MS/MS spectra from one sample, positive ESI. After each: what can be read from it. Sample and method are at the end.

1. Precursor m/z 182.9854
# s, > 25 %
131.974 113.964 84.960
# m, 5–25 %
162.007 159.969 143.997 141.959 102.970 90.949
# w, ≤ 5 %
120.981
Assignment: Reads as inorganic or metal-containing ion. Confidence 0.80. Elutes at 122 s.

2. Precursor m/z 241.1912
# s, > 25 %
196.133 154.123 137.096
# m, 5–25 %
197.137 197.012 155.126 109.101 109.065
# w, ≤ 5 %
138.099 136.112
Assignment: Ion C13H25N2O2+, likely [M+H]+ of C13H24N2O2; structure open. Confidence 0.82. Elutes at 141 s.

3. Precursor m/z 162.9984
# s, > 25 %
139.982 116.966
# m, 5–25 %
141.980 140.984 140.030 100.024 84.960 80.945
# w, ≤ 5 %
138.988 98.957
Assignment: Reads as inorganic or metal-containing ion. Confidence 0.80. Elutes at 123 s.

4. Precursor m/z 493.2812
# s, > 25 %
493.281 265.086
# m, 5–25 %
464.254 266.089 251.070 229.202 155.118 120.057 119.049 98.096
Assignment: Tentatively O=C1C2c3cc(ccc3OC2c2ccc(O)cc2)C2CC(O)=NCCCN1CCCCNCCCN2 or a related isomer (C28H36N4O4, [M+H]+). Likely class: 2-arylbenzofuran flavonoids. Confidence 0.52. Elutes at 131 s.
Possible structures for C28H36N4O4 [M+H]+ (probability): O=C1C2c3cc(ccc3OC2c2ccc(O)cc2)C2CC(O)=NCCCN1CCCCNCCCN2: 0.35; O=C1CC2NCCCNCCCCN(CCCN1)C(=O)C=Cc1ccc(O)c(c1)Oc1ccc2cc1: 0.12; O=C1CC2NCCCNCCCCN(CCCN1)C(=O)C1c3c(cccc32)OC1c1ccc(O)cc1: 0.11; O=C1CC2NCCCCNCCCN(CCCN1)C(=O)C1c3cc2ccc3OC1c1ccc(O)cc1: 0.06; something else: 0.36

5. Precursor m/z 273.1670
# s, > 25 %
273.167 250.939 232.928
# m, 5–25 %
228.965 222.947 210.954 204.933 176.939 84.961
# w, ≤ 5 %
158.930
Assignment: Reads as inorganic or metal-containing ion. Confidence 0.80. Elutes at 143 s.

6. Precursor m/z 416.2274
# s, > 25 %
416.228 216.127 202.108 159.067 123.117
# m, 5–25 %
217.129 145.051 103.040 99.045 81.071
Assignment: Ion C20H34NO8+, likely [M+H]+ of C20H33NO8; structure open. This scan alone may not settle the call. Confidence 0.90. Elutes at 130 s.
Possible structures for C20H33NO8 [M+H]+ (probability): COC(=O)CCC(=O)OCCN1C(C)(C)CC(OC(=O)CCC(=O)O)CC1(C)C (in silico): 0.14; something else: 0.86

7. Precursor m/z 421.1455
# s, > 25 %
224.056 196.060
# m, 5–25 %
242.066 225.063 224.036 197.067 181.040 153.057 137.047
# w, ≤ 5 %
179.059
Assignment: Likely COc1ccc2c(c1OC)OC(OC1OC(CO)C(O)C(O)C1O)C(=O)N2O or a close isomer (C16H21NO11, [M+NH4]+). Likely class: Organooxygen compounds. Confidence 0.72. Elutes at 121 s.
Possible structures for C16H21NO11 [M+NH4]+ (probability): COc1ccc2c(c1OC)OC(OC1OC(CO)C(O)C(O)C1O)C(=O)N2O: 0.72; something else: 0.28

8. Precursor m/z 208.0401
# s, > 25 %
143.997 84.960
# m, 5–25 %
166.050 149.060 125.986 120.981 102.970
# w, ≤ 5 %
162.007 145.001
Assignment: Probably not a sample metabolite as such: calcium adduct ion, CaC7H10N3O2+. Confidence 0.80. Elutes at 141 s.

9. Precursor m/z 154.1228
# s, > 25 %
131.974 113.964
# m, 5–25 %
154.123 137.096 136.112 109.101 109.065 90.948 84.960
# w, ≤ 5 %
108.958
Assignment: Ion formula C9H16NO+; adduct and structure open. Some main peaks are unassigned, so the spectrum may be mixed. Elutes at 141 s.

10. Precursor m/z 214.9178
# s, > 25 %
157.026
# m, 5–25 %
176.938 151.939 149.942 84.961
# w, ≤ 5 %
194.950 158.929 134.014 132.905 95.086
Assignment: Reads as inorganic or metal-containing ion. Confidence 0.80. Elutes at 134 s.

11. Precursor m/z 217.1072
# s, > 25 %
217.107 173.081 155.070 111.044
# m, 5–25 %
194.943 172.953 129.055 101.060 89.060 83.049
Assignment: [M+H]+ of C10H16O5; best candidate, uncertain: Lactone G (AA-DEG), O=C1CCCCC(=O)OCCOCCO1. Confidence 0.62. Elutes at 139 s.
Possible structures for C10H16O5 [M+H]+ (probability): Lactone G (AA-DEG), O=C1CCCCC(=O)OCCOCCO1: 0.62; something else: 0.38

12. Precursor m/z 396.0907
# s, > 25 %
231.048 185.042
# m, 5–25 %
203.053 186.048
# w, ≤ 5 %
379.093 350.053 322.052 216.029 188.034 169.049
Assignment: Likely DIMBOA + O-Hex, COc1ccc2c(c1)OC(OC1OC(CO)C(O)C(O)C1O)C(=O)N2O or a close isomer (C15H19NO10, [M+Na]+). Confidence 0.85. Elutes at 119 s.
Possible structures for C15H19NO10 [M+Na]+ (probability): DIMBOA + O-Hex, COc1ccc2c(c1)OC(OC1OC(CO)C(O)C(O)C1O)C(=O)N2O: 0.85; something else: 0.15

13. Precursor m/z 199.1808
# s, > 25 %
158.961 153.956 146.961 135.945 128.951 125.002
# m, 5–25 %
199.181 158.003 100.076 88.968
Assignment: Tentative composition C11H23N2O+. This spectrum alone may not be enough to confirm it. Some main peaks are unassigned, so the spectrum may be mixed. Elutes at 131 s.

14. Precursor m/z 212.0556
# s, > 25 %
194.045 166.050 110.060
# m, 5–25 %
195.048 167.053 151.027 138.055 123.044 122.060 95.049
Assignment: Likely DIMBOA, COc1ccc2c(c1)OC(O)C(=O)N2O (C9H9NO5, [M+H]+). Likely class: Benzoxazines. Confidence 0.79. Elutes at 119 s.
Possible structures for C9H9NO5 [M+H]+ (probability): DIMBOA, COc1ccc2c(c1)OC(O)C(=O)N2O: 0.79; something else: 0.21

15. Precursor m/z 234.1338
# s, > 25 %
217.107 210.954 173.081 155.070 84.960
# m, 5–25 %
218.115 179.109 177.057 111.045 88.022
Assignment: Tentatively Lactone G (AA-DEG), O=C1CCCCC(=O)OCCOCCO1 or a related isomer (C10H16O5, [M+NH4]+). This scan alone may not settle the call. Confidence 0.51. Elutes at 140 s.
Possible structures for C10H16O5 [M+NH4]+ (probability): Lactone G (AA-DEG), O=C1CCCCC(=O)OCCOCCO1: 0.27; 9,10-dimethyl-1,4,7-trioxacycloundecane-8,11-dione, CC1C(=O)OCCOCCOC(=O)C1C: 0.03; something else: 0.70

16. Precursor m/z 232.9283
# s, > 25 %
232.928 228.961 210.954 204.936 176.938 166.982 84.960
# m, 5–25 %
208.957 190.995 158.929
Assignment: Reads as inorganic or metal-containing ion. Confidence 0.80. Elutes at 129 s.

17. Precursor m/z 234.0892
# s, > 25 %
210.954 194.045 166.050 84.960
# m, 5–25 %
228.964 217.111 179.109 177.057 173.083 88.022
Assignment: Tentative composition C11H17KNO2+. This ion alone may not settle the call. Some main peaks are unassigned, so the spectrum may be mixed. Elutes at 142 s.

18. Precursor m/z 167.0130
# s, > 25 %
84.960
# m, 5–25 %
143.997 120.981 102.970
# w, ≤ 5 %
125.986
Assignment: Probably not a sample metabolite as such: calcium adduct ion, CaC5H7N2O2+. Confidence 0.89. Elutes at 144 s.

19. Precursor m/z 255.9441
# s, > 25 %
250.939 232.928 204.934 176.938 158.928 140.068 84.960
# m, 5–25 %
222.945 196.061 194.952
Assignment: Reads as inorganic or metal-containing ion. Confidence 0.80. Elutes at 141 s.

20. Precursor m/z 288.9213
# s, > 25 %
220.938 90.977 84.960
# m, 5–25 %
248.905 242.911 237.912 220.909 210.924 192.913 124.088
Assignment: Reads as inorganic or metal-containing ion. Confidence 0.80. Elutes at 123 s.

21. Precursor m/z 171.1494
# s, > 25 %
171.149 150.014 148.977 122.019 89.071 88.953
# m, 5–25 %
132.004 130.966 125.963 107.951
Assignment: Tentative composition C9H19N2O+. This ion alone may not settle the call. Some main peaks are unassigned, so the spectrum may be mixed. Elutes at 133 s.

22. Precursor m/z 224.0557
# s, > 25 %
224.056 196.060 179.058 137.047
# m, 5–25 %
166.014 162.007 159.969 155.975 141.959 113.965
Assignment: Tentative composition C10H10NO5+. Elutes at 121 s.

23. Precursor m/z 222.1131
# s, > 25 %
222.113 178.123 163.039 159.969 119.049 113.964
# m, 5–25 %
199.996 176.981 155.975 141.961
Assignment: Tentative composition C12H16NO3+. Elutes at 123 s.

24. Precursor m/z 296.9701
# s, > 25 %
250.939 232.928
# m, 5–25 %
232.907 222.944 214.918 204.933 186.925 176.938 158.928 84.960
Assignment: Reads as inorganic or metal-containing ion. Confidence 0.80. Elutes at 141 s.

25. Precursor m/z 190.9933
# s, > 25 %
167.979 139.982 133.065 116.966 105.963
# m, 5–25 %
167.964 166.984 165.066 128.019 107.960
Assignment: Reads as inorganic or metal-containing ion. Confidence 0.80. Elutes at 132 s.

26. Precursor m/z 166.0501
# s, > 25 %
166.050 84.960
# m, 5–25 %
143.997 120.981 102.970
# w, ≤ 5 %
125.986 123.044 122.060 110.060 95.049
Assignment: Ion formula C8H8NO3+; adduct and structure open. May be an in-source fragment. Some main peaks are unassigned, so the spectrum may be mixed. Elutes at 119 s.

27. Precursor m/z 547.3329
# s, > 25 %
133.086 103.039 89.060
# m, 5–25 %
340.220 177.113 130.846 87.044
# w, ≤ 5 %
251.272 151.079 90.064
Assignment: Likely dodecaethylene glycol, OCCOCCOCCOCCOCCOCCOCCOCCOCCOCCOCCOCCO (C24H50O13, [M+H]+). Likely class: Organooxygen compounds. Confidence 0.81. Elutes at 143 s.
Possible structures for C24H50O13 [M+H]+ (probability): dodecaethylene glycol, OCCOCCOCCOCCOCCOCCOCCOCCOCCOCCOCCOCCO: 0.81; something else: 0.19

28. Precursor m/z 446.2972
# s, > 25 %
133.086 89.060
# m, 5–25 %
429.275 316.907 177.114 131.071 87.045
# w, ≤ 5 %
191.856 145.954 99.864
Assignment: Tentative composition C19H44NO10+. This scan alone may not settle the call. Confidence 0.79. Elutes at 137 s.

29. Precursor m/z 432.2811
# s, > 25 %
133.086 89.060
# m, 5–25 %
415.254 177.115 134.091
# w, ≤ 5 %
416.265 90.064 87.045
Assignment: Likely Nonaethylene glycol, OCCOCCOCCOCCOCCOCCOCCOCCOCCO (C18H38O10, [M+NH4]+). Likely class: Organooxygen compounds. Confidence 0.88. Elutes at 123 s.
Possible structures for C18H38O10 [M+NH4]+ (probability): Nonaethylene glycol, OCCOCCOCCOCCOCCOCCOCCOCCOCCO: 0.88; something else: 0.12

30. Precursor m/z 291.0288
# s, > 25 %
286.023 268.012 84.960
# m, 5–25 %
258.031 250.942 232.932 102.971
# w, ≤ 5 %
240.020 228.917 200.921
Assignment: Probably not a sample metabolite as such: calcium adduct ion, CaC11H11N2O5+. Confidence 0.65. Elutes at 120 s.

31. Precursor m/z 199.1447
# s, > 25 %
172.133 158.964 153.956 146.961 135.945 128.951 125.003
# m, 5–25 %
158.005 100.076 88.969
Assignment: Tentative composition C10H19N2O2+. This spectrum alone may not be enough to confirm it. Some main peaks are unassigned, so the spectrum may be mixed. Elutes at 138 s.

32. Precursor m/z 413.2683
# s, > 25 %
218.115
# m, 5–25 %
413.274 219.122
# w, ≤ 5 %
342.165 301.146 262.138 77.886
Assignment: Tentative composition C24H38NaO4+. This scan alone may not settle the call. Some main peaks are unassigned, so the spectrum may be mixed. Elutes at 140 s.

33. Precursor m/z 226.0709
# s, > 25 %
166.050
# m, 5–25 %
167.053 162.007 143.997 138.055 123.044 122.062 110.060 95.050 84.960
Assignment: Ion C10H12NO5+, likely [M+H]+ of C10H11NO5; structure open. This scan alone may not settle the call. Confidence 0.91. Elutes at 142 s.

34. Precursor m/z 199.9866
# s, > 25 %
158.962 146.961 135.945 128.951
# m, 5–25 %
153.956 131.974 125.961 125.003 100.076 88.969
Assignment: Reads as inorganic or metal-containing ion. Confidence 0.80. Elutes at 130 s.

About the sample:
Organism: Zea mays
Instrument: Q-Exactive
Study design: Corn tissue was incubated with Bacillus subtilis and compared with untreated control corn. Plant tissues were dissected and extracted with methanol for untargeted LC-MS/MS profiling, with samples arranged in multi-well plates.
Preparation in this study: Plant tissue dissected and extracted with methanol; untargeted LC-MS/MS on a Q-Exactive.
Sample: extract: methanol; treatment: untreated control; material: corn plant tissue
Dataset: Corn-Bacillus Interaction V
Keywords: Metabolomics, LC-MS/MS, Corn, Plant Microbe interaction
